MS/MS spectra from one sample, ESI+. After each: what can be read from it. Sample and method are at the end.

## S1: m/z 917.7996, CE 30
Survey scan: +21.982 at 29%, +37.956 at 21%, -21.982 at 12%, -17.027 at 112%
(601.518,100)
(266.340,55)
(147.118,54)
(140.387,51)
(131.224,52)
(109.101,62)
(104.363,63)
Ion formula probably C57H106NO7+. What was isolated is the M+1 isotope of that ion. tR 1171 s.

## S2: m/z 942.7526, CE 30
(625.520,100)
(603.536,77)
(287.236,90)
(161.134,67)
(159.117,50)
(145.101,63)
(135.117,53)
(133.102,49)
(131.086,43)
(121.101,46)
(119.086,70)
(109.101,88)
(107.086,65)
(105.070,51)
Ion formula probably C61H100NO6+. The spectrum may be mixed. tR 1171 s.
Peak formulas, by exact mass: 105.070 C8H9+; 107.086 C8H11+; 109.101 C8H13+; 119.086 C9H11+; 121.101 C9H13+; 131.086 C10H11+; 133.102 C10H13+; 135.117 C10H15+; 145.101 C11H13+; 159.117 C12H15+; 287.236 C20H31O+; 603.536 C42H69NO+•; 625.520 C44H67NO+•

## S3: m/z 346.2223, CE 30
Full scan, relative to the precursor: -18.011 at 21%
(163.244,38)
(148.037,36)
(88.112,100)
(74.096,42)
Ion formula probably C17H32NO6+. A better scan would help confirm this. tR 1171 s.
Possible structures for C17H28O6 [M+NH4]+ (probability): CCCCCCCCCCC(C(=O)O)C1(C(=O)O)CCC(=O)O1 21%; other 79%
Peak formulas, by exact mass: 74.096 C4H12N+; 88.112 C5H14N+

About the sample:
Species: Caenorhabditis elegans
Instrument: Thermo Orbitrap ID-X Tribrid
Time: day 1 adult
Medium: NGM plates with OP50, 51 mM NaCl
Material: whole worms (day 1 adults)
Genotype: wild type
Method: positive mode lipidomics, C18
This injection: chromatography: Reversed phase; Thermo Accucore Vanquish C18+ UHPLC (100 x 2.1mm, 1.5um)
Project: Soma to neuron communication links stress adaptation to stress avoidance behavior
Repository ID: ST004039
